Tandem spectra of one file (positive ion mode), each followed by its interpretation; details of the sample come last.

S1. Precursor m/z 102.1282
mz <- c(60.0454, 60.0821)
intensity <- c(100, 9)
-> Best ion formula, uncertain: C6H16N+. Eluted at 0.1 min.

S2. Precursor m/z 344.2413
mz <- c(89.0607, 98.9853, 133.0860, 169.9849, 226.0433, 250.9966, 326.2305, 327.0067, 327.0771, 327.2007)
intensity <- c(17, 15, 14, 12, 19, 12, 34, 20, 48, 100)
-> Best ion formula, uncertain: C18H34NO5+. This spectrum alone may not be enough to confirm it. Some main peaks are unassigned, so the spectrum may be mixed. Eluted at 0.3 min.

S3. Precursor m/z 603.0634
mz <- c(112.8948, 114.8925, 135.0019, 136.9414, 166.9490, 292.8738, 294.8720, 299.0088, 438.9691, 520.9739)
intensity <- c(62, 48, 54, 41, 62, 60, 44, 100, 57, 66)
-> Likely inorganic or metal-containing ion. Eluted at 0.4 min.

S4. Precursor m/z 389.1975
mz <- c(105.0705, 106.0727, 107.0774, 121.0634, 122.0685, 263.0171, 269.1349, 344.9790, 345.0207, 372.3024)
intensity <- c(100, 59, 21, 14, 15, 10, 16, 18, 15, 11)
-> By mass alone: 105.0705 C8H9+. Eluted at 0.6 min.

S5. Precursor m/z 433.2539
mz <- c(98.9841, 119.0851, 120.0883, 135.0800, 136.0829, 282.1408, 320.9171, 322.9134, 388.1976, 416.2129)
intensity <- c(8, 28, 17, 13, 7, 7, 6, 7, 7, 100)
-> By mass alone: 119.0851 C9H11+. Candidate ion formulas, none certain: C20H37N2O8+ 0.16. Eluted at 0.7 min.

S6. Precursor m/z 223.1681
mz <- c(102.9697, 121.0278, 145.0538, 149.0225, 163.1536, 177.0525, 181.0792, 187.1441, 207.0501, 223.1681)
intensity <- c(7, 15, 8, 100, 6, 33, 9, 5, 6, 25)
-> Best ion formula, uncertain: C14H23O2+. This spectrum alone may not be enough to confirm it. Some main peaks are unassigned, so the spectrum may be mixed. Eluted at 0.8 min.

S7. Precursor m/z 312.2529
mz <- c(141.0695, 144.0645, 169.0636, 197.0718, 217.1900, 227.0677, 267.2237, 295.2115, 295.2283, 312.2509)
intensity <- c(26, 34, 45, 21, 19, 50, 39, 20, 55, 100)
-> Best ion formula, uncertain: C18H34NO3+. Eluted at 0.8 min.

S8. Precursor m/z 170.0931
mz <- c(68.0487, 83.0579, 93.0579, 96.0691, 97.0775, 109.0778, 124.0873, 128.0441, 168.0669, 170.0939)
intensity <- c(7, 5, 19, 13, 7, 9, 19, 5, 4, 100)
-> Mass differences fit CH2O2 to 124.0873. By mass alone: 68.0487 C4H6N+. Eluted at 0.9 min.

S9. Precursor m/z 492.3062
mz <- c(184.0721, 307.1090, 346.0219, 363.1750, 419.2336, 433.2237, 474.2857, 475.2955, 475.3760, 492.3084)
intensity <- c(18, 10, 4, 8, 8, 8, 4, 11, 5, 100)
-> Tentatively the lipid LPC 16:2 (C24H46NO7P, [M+H]+). Eluted at 1.0 min.

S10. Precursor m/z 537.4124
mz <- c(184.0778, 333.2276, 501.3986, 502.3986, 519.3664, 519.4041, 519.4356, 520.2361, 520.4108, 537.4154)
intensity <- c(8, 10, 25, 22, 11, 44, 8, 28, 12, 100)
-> Mass differences fit H2O to 519.4041. Eluted at 1.2 min.

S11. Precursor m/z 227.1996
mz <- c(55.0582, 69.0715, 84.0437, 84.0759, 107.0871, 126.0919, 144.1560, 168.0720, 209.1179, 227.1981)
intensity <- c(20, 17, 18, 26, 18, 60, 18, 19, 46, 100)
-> No annotation. Eluted at 1.2 min.

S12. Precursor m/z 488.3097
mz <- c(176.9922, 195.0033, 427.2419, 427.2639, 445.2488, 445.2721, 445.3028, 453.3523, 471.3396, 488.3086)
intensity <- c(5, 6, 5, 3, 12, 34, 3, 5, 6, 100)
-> Ion formula C23H48NNaO6P+; adduct and structure open. Eluted at 2.9 min.

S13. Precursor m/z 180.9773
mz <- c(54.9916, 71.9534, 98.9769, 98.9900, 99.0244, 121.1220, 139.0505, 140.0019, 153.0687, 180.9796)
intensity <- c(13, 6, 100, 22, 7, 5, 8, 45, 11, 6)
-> Likely inorganic or metal-containing ion. Eluted at 2.9 min.

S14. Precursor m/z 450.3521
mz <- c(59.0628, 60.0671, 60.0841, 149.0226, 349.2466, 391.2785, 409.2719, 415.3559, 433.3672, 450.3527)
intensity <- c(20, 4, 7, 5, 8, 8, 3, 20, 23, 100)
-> Mass differences fit C3H9N to 391.2785. Eluted at 3.5 min.

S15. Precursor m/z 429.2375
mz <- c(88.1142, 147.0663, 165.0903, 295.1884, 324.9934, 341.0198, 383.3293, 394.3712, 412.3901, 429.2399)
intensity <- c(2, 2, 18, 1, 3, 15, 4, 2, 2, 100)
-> Best ion formula, uncertain: C24H33N2O5+. Eluted at 3.5 min.

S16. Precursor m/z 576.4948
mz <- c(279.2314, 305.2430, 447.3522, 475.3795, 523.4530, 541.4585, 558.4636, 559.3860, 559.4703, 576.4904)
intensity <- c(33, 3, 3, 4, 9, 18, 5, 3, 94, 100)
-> Mass differences fit NH3 to 559.4703, H2O + NH3 to 541.4585. Candidate ion formulas, none certain: C36H66NO4+ 0.66. Top candidate: [M+NH4]+ of C36H62O4. If C36H66NO4+: assigned ions: 559.4703 C36H63O4+, 541.4585 C36H61O3+, 475.3795 C30H51O4+, 279.2314 C18H31O2+. Eluted at 3.6 min.

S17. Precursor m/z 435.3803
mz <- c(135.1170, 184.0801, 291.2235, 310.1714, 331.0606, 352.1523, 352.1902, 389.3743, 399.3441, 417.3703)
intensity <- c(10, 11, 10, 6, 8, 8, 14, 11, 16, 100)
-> Mass differences fit H2O to 417.3703, CH2O2 to 389.3743. Candidate ion formulas, none certain: C28H51O3+ 0.75. Top candidate: [M+H]+ of C28H50O3. If C28H51O3+: peaks explained: 417.3703 C28H49O2+, 135.1170 C10H15+. Eluted at 3.9 min.

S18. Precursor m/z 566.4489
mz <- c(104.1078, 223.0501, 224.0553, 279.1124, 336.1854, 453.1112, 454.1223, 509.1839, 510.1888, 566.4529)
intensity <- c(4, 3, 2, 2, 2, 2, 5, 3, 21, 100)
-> Best ion formula, uncertain: C30H65NO6P+. Eluted at 4.8 min.

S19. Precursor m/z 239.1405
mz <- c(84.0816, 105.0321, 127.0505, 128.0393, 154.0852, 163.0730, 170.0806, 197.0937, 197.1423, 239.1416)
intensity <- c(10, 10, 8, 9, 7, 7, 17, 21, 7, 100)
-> Mass differences fit C3H6 to 197.0937. Eluted at 5.6 min.

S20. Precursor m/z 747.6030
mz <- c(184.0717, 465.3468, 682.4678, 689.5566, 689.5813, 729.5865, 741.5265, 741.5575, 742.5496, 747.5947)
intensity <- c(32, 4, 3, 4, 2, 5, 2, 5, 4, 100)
assignment <- c("C9H12O4+•", "C23H50N2O5P+", NA, "C38H78N2O6P+ (C3H6O lost)", "C40H82O6P+ (CH2N2O lost)", "C41H82N2O6P+ (H2O lost)", NA, NA, NA, "precursor")
-> Tentatively the lipid SM 36:1;O3 (C41H83N2O7P, [M+H]+). A better scan would help confirm this. Eluted at 5.6 min.

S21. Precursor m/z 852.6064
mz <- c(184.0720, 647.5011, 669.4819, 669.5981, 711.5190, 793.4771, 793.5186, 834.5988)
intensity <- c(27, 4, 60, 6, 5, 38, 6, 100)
assignment <- c("C5H15NO4P+", "C36H72O7P+", "C38H70O7P+ (C10H17NO2 lost)", "C41H81O6+ (C7H6NO3P lost)", NA, NA, NA, "C48H85NO8P+ (H2O lost)")
-> Tentatively the lipid PC 40:5;O (C48H86NO9P, [M+H]+). Another ion of the same compound would help confirm this. Eluted at 5.7 min.

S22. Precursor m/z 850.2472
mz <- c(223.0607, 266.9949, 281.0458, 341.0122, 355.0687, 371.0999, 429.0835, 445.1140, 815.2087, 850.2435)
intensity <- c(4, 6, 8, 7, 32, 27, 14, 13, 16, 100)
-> Likely siloxane background ion. Eluted at 6.2 min.

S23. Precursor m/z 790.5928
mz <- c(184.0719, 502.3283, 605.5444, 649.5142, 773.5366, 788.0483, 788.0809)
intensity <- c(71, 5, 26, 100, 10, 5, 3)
assignment <- c("C5H15NO4P+", "C26H49NO6P+", NA, "C36H74O7P+ (C7H11NO2 lost)", NA, NA, NA)
-> Tentatively the lipid PS O-37:1 (C43H84NO9P, [M+H]+). Eluted at 6.3 min.

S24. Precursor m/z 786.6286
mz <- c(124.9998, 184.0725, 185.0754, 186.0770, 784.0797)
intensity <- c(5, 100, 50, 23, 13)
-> Best ion formula, uncertain: C45H87NO7P+. Eluted at 6.4 min.

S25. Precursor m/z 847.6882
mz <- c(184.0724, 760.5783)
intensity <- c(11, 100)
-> Best ion formula, uncertain: C47H96N2O8P+. A better scan would help confirm this. Eluted at 6.8 min.

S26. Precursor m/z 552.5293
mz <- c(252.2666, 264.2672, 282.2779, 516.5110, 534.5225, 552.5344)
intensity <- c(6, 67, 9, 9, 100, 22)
assignment <- c("C17H34N+", "C18H34N+", "C18H36NO+", "C35H66NO+ (2 H2O lost)", "C35H68NO2+ (H2O lost)", "precursor")
-> Tentatively the lipid Cer 35:1;O2 (C35H69NO3, [M+H]+). Eluted at 7.0 min.

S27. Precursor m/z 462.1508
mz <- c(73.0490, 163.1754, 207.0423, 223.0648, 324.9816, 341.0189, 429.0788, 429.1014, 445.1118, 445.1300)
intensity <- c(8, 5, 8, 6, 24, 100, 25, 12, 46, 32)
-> Likely siloxane background ion. Eluted at 7.5 min.

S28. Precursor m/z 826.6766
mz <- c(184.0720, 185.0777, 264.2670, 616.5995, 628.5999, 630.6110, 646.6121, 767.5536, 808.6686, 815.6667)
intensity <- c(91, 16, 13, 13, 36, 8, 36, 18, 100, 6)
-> Mass differences fit H2O to 808.6686, C6H12O6 to 646.6121. Eluted at 7.7 min.

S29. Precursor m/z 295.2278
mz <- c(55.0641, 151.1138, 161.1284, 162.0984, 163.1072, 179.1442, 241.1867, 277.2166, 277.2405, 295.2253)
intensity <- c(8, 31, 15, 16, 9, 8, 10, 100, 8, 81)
assignment <- c(NA, NA, NA, NA, NA, NA, NA, "C18H29O2+ (H2O lost)", NA, "precursor")
-> Ion formula C18H31O3+; adduct and structure open. A better scan would help confirm this. Eluted at 8.6 min.

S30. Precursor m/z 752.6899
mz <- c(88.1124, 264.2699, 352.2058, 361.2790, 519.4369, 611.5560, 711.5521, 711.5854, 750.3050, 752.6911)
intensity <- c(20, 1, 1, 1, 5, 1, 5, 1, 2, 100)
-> By mass alone: 88.1124 C5H14N+. Candidate ion formulas, none certain: C50H90NO3+ 0.13. Eluted at 9.2 min.

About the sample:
Study organism: Homo sapiens
Project: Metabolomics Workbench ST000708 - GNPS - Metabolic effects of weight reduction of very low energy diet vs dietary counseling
